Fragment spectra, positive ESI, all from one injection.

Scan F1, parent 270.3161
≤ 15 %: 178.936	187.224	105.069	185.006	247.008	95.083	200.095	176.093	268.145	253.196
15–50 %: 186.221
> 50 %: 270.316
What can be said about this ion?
Ion formula probably C18H40N+. It comes off at 6.2 min.

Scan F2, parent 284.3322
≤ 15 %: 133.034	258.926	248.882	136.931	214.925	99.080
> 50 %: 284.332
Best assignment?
Ion formula probably C19H42N+. This scan alone may not settle the call. It comes off at 6.2 min.

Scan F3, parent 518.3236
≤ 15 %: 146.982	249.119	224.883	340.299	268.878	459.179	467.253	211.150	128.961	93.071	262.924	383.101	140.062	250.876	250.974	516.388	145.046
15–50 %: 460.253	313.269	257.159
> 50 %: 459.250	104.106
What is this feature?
Neutral losses: C3H9N to 459.250. Likely the lipid LPC 16:0 (C24H50NO7P, [M+Na]+). It comes off at 6.2 min.

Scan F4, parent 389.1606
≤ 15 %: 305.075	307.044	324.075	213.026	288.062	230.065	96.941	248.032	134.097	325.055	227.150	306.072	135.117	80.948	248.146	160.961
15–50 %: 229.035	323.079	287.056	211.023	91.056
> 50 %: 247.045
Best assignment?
By mass alone: 135.117 C10H15+, 134.097 C9H12N+, 91.056 C7H7+. Possible markers: 91.056 (benzyl or tropylium). It comes off at 6.3 min.

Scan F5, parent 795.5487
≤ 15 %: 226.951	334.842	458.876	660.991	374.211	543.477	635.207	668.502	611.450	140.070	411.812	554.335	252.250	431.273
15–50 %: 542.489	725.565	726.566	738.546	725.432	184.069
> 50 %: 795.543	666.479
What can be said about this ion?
Unknown. It comes off at 6.4 min.

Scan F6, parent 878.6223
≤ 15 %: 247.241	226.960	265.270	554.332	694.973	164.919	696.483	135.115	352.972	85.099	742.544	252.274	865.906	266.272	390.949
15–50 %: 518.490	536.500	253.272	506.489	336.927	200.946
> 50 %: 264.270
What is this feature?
Ion formula C46H88NO14+; adduct and structure open. This scan alone may not settle the call. It comes off at 6.4 min.

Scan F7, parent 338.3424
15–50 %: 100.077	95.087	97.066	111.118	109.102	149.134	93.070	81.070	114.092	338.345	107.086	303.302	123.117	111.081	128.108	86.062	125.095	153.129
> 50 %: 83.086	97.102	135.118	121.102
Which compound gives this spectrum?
C22H44NO+; most likely C22H43NO as [M+H]+. No structure assigned. Class: Fatty Acyls. (p = 0.96). It comes off at 6.4 min.

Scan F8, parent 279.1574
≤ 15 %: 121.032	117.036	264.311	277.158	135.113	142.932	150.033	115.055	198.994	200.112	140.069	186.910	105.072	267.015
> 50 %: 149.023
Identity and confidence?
Ion formula C16H23O4+; adduct and structure open. This scan alone may not settle the call. It comes off at 6.5 min.

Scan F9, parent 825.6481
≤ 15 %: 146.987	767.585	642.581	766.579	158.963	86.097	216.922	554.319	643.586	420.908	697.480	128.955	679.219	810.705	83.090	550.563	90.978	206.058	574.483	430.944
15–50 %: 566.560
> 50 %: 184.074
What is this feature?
Neutral losses: C3H9N to 766.579. Ion formula probably C47H90N2O7P+. (p = 0.74). It comes off at 6.5 min.

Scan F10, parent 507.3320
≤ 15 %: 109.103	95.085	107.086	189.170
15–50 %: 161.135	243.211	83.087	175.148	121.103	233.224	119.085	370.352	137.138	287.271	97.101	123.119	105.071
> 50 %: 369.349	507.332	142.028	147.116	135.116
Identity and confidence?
Ion formula probably C29H47O7+. It comes off at 6.6 min.

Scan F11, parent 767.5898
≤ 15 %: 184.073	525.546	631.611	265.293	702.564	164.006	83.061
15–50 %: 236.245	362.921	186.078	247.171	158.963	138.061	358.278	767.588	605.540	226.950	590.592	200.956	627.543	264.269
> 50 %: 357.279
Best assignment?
Neutral losses: C6H10O5 to 605.540. By mass alone: 83.061 C4H7N2+. It comes off at 6.6 min.

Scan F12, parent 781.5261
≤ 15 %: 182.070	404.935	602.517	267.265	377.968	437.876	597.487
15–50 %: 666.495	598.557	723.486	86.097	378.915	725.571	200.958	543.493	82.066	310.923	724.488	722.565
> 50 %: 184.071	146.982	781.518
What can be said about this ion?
By mass alone: 86.097 C5H12N+, 82.066 C5H8N+. It comes off at 6.7 min.

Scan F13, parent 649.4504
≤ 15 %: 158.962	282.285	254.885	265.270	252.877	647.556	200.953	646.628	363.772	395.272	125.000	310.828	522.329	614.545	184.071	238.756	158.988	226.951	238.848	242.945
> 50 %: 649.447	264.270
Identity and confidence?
Not annotated. It comes off at 6.7 min.

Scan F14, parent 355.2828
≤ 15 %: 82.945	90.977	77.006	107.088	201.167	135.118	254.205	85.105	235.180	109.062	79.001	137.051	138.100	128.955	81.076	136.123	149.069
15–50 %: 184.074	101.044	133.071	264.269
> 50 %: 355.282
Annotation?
By mass alone: 135.118 C10H15+. It comes off at 6.7 min.

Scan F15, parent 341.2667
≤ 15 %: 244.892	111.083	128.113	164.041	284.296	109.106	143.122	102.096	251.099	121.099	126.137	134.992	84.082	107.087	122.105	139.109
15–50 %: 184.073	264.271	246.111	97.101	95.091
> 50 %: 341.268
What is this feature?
By mass alone: 107.087 C8H11+, 97.101 C7H13+. It comes off at 6.7 min.

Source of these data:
Sample origin: Prevotella oris
MS platform: maXis
Study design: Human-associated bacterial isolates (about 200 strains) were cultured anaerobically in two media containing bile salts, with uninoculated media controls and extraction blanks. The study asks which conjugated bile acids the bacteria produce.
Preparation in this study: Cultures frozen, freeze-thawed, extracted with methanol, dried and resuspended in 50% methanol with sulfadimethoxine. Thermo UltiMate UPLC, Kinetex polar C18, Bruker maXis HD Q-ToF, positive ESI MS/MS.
Run details: medium: fecal culture medium with bile salts; extract: methanol; method: polar C18 reverse phase, positive ESI, maXis Q-ToF; material: bacterial culture; strain: Prevotella oris F0302; time: 72 h anaerobic incubation
Title: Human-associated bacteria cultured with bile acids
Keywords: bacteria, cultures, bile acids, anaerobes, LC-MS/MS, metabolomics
